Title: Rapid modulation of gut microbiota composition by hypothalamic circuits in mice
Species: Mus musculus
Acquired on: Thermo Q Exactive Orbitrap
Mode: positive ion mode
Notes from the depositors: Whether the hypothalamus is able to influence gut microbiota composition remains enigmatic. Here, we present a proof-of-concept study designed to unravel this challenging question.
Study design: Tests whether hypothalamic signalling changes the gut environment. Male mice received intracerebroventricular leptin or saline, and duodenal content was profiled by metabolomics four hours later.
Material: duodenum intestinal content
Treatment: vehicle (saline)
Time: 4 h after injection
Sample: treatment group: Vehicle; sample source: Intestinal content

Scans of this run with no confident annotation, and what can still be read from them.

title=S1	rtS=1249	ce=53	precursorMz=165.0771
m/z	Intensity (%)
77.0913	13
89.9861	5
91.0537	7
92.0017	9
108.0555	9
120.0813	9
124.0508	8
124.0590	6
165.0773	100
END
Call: Ion formula C7H9N4O+; adduct and structure open. A better scan would help confirm this.

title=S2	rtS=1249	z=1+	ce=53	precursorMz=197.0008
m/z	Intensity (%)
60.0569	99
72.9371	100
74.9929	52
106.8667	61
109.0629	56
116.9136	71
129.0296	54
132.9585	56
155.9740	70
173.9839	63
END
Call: Likely inorganic or metal-containing ion. Confidence 0.65.

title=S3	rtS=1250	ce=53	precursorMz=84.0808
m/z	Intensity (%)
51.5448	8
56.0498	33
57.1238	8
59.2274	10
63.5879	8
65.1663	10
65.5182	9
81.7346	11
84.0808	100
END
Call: Ion formula C5H10N+; adduct and structure open. A better scan would help confirm this. The spectrum may be mixed.

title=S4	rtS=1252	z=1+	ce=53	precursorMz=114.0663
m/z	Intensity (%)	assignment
72.0445	2	C3H6NO+ (loss of CH2N2)
86.0714	6	C3H8N3+ (loss of CO)
104.0820	3
114.0664	100	C4H8N3O+ (precursor)
END
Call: Likely Creatinine, CN1CC(=O)NC1=N (C4H7N3O, [M+H]+). Confidence 0.71.
Possible structures (probability): Creatinine, CN1CC(=O)NC1=N as [M+H]+: 0.71; Creatine, CN(CC(=O)O)C(=N)N as [M+H-H2O]+: 0.05; something else: 0.24

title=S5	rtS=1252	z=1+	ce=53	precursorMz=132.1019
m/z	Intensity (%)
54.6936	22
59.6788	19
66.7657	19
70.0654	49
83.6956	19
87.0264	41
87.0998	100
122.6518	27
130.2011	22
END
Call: C6H14NO2+; most likely C6H13NO2 as [M+H]+. No structure assigned. Much of the strong signal is not assigned to this ion.

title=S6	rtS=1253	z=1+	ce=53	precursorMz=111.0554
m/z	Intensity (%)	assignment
55.0239	11
70.0652	11
81.0445	10	C4H5N2+ (loss of CH2O)
82.0525	63
83.0604	30	C4H7N2+ (loss of CO)
84.0995	10
92.0042	17
111.0555	100	C5H7N2O+ (precursor)
END
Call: Likely Imidazole-4-acetaldehyde, O=CCc1c[nH]cn1 (C5H6N2O, [M+H]+). Confidence 0.80.
Possible structures for C5H6N2O [M+H]+ (probability): Imidazole-4-acetaldehyde, O=CCc1c[nH]cn1: 0.80; something else: 0.20

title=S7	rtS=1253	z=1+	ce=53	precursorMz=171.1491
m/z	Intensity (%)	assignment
55.0546	32	C4H7+ (loss of C5H12N2O)
56.0499	11	C3H6N+ (loss of C6H13NO)
59.0175	10
72.0445	100	C3H6NO+ (loss of C6H13N)
84.0444	42	C4H6NO+ (loss of C5H13N)
84.0718	13
84.0806	28	C5H10N+ (loss of C4H9NO)
89.0710	32	C3H9N2O+ (loss of C6H10)
130.0507	14
130.0865	19
130.1590	14
171.1492	72	C9H19N2O+ (precursor)
END
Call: [M+H]+ of C9H18N2O; best candidate, uncertain: 3-Cyclohexyl-1,1-dimethylurea, CN(C)C(=O)NC1CCCCC1. Confidence 0.61.
Possible structures for C9H18N2O [M+H]+ (probability): 3-Cyclohexyl-1,1-dimethylurea, CN(C)C(=O)NC1CCCCC1: 0.61; N,N,4,4,6-pentamethyl-5,6-dihydro-1,3-oxazin-2-amine, CC1CC(C)(C)N=C(N(C)C)O1: 0.10; something else: 0.29

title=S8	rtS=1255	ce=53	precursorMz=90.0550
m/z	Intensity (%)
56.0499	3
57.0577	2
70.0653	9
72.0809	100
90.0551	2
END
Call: Ion formula C3H8NO2+; adduct and structure open. Much of the strong signal is not assigned to this ion.

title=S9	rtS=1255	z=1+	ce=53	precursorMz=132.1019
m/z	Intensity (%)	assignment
53.0025	2
55.0544	1
58.0655	2
68.0496	3
69.0701	8	C5H9+ (loss of CH5NO2)
72.0810	2
86.0601	4	C4H8NO+ (loss of C2H6O)
86.0965	100	C5H12N+ (loss of CH2O2)
87.0444	2
90.0549	5	C3H8NO2+ (loss of C3H6)
91.0534	1
132.1019	3	C6H14NO2+ (precursor)
END
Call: [M+H]+ of C6H13NO2; a weak lead is Leucine, CC(C)CC(N)C(=O)O or something close to it. Confidence 0.54.
Possible structures for C6H13NO2 [M+H]+ (probability): Leucine, CC(C)CC(N)C(=O)O: 0.27; Isoleucine, CCC(C)C(N)C(=O)O: 0.09; something else: 0.64

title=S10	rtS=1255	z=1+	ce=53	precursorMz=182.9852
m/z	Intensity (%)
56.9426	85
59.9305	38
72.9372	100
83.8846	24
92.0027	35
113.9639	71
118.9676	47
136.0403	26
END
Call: Likely inorganic or metal-containing ion. Confidence 0.80.

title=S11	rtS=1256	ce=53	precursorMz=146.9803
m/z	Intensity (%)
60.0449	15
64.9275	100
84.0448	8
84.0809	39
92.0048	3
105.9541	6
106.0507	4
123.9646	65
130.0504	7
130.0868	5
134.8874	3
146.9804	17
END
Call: Likely inorganic or metal-containing ion. Confidence 0.80.

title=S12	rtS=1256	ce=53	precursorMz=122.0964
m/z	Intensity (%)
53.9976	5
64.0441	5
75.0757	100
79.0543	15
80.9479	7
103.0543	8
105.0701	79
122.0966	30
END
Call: Ion formula C8H12N+; adduct and structure open. The spectrum may be mixed.

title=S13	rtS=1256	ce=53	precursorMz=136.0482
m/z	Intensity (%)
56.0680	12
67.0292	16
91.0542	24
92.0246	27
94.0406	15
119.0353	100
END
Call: Ion formula C4H7N3NaO+; adduct and structure open. Another ion of the same compound would help confirm this. The spectrum may be mixed.

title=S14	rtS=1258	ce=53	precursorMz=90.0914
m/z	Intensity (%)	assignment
56.0499	3
57.0577	3
70.0653	10
72.0809	100	C4H10N+ (loss of H2O)
90.0915	56	C4H12NO+ (precursor)
END
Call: Likely Dimethylethanolamine, CN(C)CCO (C4H11NO, [M+H]+). Confidence 0.77. The spectrum may be mixed.
Possible structures for C4H11NO [M+H]+ (probability): Dimethylethanolamine, CN(C)CCO: 0.77; something else: 0.23

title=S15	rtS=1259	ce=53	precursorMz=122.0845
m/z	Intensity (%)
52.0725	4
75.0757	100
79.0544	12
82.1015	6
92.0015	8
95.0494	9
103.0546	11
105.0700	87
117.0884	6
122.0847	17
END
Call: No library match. Formula: undetermined. Fragments with one fitting formula: 79.0544 C6H7+. The spectrum may be mixed.

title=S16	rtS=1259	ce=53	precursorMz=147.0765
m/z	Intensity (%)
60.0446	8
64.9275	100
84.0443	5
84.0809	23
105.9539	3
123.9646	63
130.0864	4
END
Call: Ion formula C5H11N2O3+; adduct and structure open. Much of the strong signal is not assigned to this ion. The spectrum may be mixed.
